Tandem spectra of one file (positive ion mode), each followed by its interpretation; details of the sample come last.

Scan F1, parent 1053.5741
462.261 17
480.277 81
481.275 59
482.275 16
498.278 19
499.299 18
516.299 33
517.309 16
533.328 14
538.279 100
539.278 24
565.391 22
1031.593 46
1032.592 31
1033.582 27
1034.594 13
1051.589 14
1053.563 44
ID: Best ion formula, uncertain: C52H90N2NaO14S2+. Much of the strong signal is not assigned to this ion. Eluted at 259 s.

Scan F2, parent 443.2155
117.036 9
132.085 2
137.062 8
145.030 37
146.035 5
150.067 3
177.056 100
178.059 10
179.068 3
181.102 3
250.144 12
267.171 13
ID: Composition C24H31N2O6+; not identified further. Eluted at 249 s.

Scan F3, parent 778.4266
213.157 11
229.153 11
242.151 30 C11H20N3O3+
243.134 12 C11H19N2O4+
295.168 14
326.209 13
355.232 25
371.194 16
406.193 11
424.204 22
484.274 100
485.283 19 C19H41N4O10+
534.253 13 C20H36N7O10+
537.293 19 C26H41N4O8+
548.274 10 C26H38N5O8+
647.339 62 C31H47N6O9+
648.339 20
778.435 89 C37H60N7O11+ precursor
ID: Ion C37H60N7O11+, likely [M+H]+ of C37H59N7O11; structure open. Eluted at 247 s.

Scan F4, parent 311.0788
92.055 44
93.060 6
99.057 8
108.048 100 C3H10NOS+
110.038 6
110.064 12
125.060 13 C7H9O2+
127.054 7 C10H7+
141.054 16
154.063 12 C8H10O3+•
155.069 6
156.013 23 C6H6NO2S+
156.080 87
157.083 9
172.076 8 C11H10NO+
173.060 40
174.062 6
230.075 6
ID: Likely Sulfadimethoxine, COc1cc(NS(=O)(=O)c2ccc(N)cc2)nc(OC)n1 (C12H14N4O4S, [M+H]+). Likely class: Benzene and substituted derivatives. Eluted at 257 s.
Chance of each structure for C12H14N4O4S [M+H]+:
- Sulfadimethoxine, COc1cc(NS(=O)(=O)c2ccc(N)cc2)nc(OC)n1: 78%
- Sulfadoxine, COc1ncnc(NS(=O)(=O)c2ccc(N)cc2)c1OC: 8%
- sulphamoprine, COc1cc(OC)nc(NS(=O)(=O)c2ccc(N)cc2)n1: 7%
- none of these: 7%

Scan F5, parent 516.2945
86.101 32
110.076 26
126.025 96
147.120 24 C8H19S+
159.119 42 C9H19S+
161.133 31 C12H17+
167.092 27 C6H15O5+
185.135 23 C11H21S+
195.088 40 C10H13NO3+•
199.148 32 C15H19+
208.064 38 C7H14NO4S+
213.163 30
227.143 24 C16H19O+
319.241 36 C24H31+
337.249 100
338.255 20
355.266 20 C21H39O2S+
462.268 47 C26H40NO4S+
ID: Composition C26H46NO7S+; not identified further. Likely class: Steroids and steroid derivatives. Eluted at 248 s.

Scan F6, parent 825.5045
199.179 4
227.175 13 C12H23N2O2+
284.123 17 C12H18N3O5+
285.127 3
340.258 6 C13H34N5O5+
369.213 5
397.207 25
398.213 5
468.240 3
486.255 100
487.258 24
488.261 3
510.281 4
599.335 12 C22H47N8O11+
600.343 4
623.370 7
736.460 7 C36H62N7O9+
825.509 14 C39H69N8O11+ precursor
ID: Best ion formula, uncertain: C39H69N8O11+. Eluted at 248 s.

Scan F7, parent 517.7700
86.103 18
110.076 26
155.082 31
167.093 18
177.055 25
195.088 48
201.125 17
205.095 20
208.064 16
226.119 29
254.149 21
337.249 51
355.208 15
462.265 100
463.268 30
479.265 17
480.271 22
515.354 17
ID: By mass alone: 155.082 C7H11N2O2+. Eluted at 248 s.

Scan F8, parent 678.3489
120.082 8
126.025 8
131.081 4
136.076 8 C8H10NO+
185.128 5
197.091 5
215.141 6
229.156 7
296.196 5
316.163 19
317.182 5
319.243 10 C24H31+
337.252 29 C24H33O+
338.254 8
462.265 100
463.268 26
464.265 8 C25H38NO7+
480.276 12
ID: Ion C32H56NO12S+, likely [M+H]+ of C32H55NO12S; structure open. Likely class: Steroids and steroid derivatives. Eluted at 265 s.
Chance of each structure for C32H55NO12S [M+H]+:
- CC(CCC(=O)NCCS(=O)(=O)O)C1CCC2C3C(O)CC4CC(OC5OC(CO)C(O)C(O)C5O)CCC4(C)C3CC(O)C12C: 44%
- none of these: 56%

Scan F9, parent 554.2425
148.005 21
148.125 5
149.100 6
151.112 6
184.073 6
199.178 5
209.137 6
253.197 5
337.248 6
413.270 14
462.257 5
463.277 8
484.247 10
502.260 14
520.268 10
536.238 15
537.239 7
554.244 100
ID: Unknown. Eluted at 281 s.

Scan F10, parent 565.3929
115.089 1
116.074 3
129.104 2
133.100 2
158.094 10
159.099 2
159.117 2 C12H15+
175.119 17 C6H15N4O2+
197.128 2 C10H17N2O2+
214.158 1 C15H20N+
227.181 1
229.154 2 C11H21N2O3+
337.248 2 C19H33N2O3+
355.251 1
506.345 1
512.347 3 C30H46N3O4+
548.380 2
565.393 100 C30H53N4O6+ precursor
ID: Ion C30H53N4O6+, likely [M+H]+ of C30H52N4O6; structure open. Likely class: Steroids and steroid derivatives. Eluted at 259 s.

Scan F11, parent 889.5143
227.175 16 C12H23N2O2+
302.149 100
303.153 16
326.241 41 C12H32N5O5+
327.246 7
376.221 9
397.317 8 C21H41N4O3+
425.311 38
426.315 10
465.210 33
466.215 10
475.289 15
489.306 26
490.306 8 C30H40N3O3+
560.379 15
588.373 35
589.374 11
889.519 9 C47H69N8O9+ precursor
ID: [M+H]+ of C47H68N8O9; a weak lead is CC(C)CC(N)C(=O)NC(CC(C)C)C(=O)NC(C(=O)NC(C(=O)NC(Cc1ccc(O)cc1)C(=O)N1CCCC1C(=O)NC(Cc1c[nH]c2ccccc12)C(=O)O)C(C)C)C(C)C or something close to it. Likely class: Polypeptides. Eluted at 280 s.
Chance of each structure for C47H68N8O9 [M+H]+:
- CC(C)CC(N)C(=O)NC(CC(C)C)C(=O)NC(C(=O)NC(C(=O)NC(Cc1ccc(O)cc1)C(=O)N1CCCC1C(=O)NC(Cc1c[nH]c2ccccc12)C(=O)O)C(C)C)C(C)C: 67%
- none of these: 33%

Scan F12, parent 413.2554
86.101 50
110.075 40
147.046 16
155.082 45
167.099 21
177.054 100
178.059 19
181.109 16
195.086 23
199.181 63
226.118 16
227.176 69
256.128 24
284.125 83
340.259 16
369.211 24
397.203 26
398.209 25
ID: By mass alone: 155.082 C7H11N2O2+. Eluted at 249 s.

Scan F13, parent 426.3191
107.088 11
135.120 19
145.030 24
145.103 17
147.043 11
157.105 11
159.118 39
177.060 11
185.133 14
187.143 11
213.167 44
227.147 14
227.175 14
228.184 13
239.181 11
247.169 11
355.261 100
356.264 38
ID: Composition C24H44NO5+; not identified further. Much of the strong signal is not assigned to this ion. Eluted at 277 s.

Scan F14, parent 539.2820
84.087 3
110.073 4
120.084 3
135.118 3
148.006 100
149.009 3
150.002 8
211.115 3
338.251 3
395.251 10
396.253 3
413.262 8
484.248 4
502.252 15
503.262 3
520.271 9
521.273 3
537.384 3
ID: Best ion formula, uncertain: C26H45NNaO7S+. What was isolated is the M+1 isotope of that ion. Eluted at 258 s.

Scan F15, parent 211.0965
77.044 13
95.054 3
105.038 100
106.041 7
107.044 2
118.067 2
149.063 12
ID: Best ion formula, uncertain: C11H15O4+. A better scan would help confirm this. Much of the strong signal is not assigned to this ion. Eluted at 243 s.

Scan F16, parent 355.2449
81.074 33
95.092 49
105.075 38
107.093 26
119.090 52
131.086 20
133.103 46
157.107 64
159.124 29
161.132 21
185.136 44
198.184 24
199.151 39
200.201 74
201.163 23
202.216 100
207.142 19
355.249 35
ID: By mass alone: 159.124 C6H15N4O+, 131.086 C10H11+. Eluted at 291 s.

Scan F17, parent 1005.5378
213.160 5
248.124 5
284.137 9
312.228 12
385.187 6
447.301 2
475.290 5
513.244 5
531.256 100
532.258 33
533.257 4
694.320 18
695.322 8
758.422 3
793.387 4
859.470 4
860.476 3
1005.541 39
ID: Best ion formula, uncertain: C50H73N10O12+. Much of the strong signal is not assigned to this ion. Eluted at 245 s.

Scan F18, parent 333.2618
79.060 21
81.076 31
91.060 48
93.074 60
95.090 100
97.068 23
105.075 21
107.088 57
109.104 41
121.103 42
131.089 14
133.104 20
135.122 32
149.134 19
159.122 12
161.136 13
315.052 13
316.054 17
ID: Composition C18H37O5+; not identified further. A better scan would help confirm this. Much of the strong signal is not assigned to this ion. Eluted at 291 s.

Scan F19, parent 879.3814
177.057 100 C13H7N+•
178.058 20
248.127 7
319.237 9 C19H31N2O2+
324.093 8 C11H18NO10+
326.227 8 C13H32N3O6+
337.249 21 C19H33N2O3+
411.193 19 C23H27N2O5+
439.189 39
462.268 48
463.271 16
464.278 12
480.274 11 C29H38NO5+
587.238 13
588.240 10 C37H34NO6+
615.166 9 C37H27O9+
615.232 59
616.241 15 C31H38NO12+
ID: Best ion formula, uncertain: C48H55N4O12+. A better scan would help confirm this. Eluted at 279 s.

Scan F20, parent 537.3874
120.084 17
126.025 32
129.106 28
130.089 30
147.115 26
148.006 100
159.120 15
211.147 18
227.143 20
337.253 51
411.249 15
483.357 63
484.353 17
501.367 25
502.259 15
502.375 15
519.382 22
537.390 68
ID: Ion C30H53N2O6+, likely [M+H]+ of C30H52N2O6; structure open. Eluted at 275 s.

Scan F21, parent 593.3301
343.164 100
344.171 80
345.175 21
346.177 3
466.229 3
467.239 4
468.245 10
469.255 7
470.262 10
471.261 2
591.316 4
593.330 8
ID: Ion C33H45N4O6+, likely [M+H]+ of C33H44N4O6; structure open. Eluted at 270 s.

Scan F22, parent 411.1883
117.038 10
119.053 6
145.031 46
146.034 3
147.046 36
148.051 4
149.061 5
177.056 100 C10H9O3+ feruloyl acylium
178.059 9
218.119 2
235.146 3
265.154 3
ID: Likely COc1cc(C=CC(=O)NCCCCNC(=O)C=Cc2ccc(O)cc2)ccc1O (C23H26N2O5, [M+H]+). Likely class: Cinnamic acids and derivatives. A better scan would help confirm this. Eluted at 257 s.
Chance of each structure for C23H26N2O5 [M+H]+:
- COc1cc(C=CC(=O)NCCCCNC(=O)C=Cc2ccc(O)cc2)ccc1O: 74%
- none of these: 26%

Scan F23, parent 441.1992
110.077 19
131.082 6 C5H11N2O2+
145.030 24
152.061 5
155.098 7
177.057 100 C13H7N+•
178.057 14
183.114 5 C9H15N2O2+
184.072 7
195.086 10 C7H15O6+
211.146 5
227.104 5 C10H15N2O4+
243.134 5 C11H19N2O4+
248.118 5
252.158 5
265.157 6
281.163 5
313.168 5
ID: Likely Diferuloyl putrescine, COc1cc(C=CC(=O)NCCCCNC(=O)C=Cc2ccc(O)c(OC)c2)ccc1O or a close isomer (C24H28N2O6, [M+H]+). Eluted at 247 s.
Chance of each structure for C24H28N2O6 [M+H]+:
- Diferuloyl putrescine, COc1cc(C=CC(=O)NCCCCNC(=O)C=Cc2ccc(O)c(OC)c2)ccc1O: 47%
- COc1ccc(C=CC(=O)NCCCCNC(=O)C=Cc2ccc(OC)c(O)c2)cc1O: 13%
- none of these: 40%

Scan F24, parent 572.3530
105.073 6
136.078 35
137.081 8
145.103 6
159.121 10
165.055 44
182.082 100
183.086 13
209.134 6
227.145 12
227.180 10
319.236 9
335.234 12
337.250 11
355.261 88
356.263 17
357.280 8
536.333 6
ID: Likely Tyr-CA, CC(CCC(=O)NC(Cc1ccc(O)cc1)C(=O)O)C1CCC2C3C(O)CC4CC(O)CCC4(C)C3CC(O)C12C or a close isomer (C33H49NO7, [M+H]+). Eluted at 297 s.

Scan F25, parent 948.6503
135.004 9 C2H3N2O5+
355.259 11 C19H35N2O4+
373.273 10
412.286 30 C26H38NO3+
413.291 10
430.295 50 C26H40NO4+
431.298 13
448.306 36 C26H42NO5+
449.305 10 C30H41O3+
466.314 100 C21H44N3O8+
467.322 31 C23H47O9+
480.278 10 C32H36N2O2+•
483.331 12
488.300 9
538.283 47
539.280 17 C23H43N2O12+
540.269 10 C26H40N2O10+•
931.614 7
ID: Likely glycocholic acid, CC(CCC(=O)NCC(=O)O)C1CCC2C3C(O)CC4CC(O)CCC4(C)C3CC(O)C12C (C26H43NO6, [2M+NH4]+). Likely class: Steroids and steroid derivatives. This ion alone may not settle the call. Eluted at 297 s.

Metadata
Organism or sample type: Mus musculus
Instrument: maXis 4G
This injection: treatment: taurocholic acid gavage; material: ileum; extract: methanol-water (7:3)
Data set: Bile acids gavage experiment
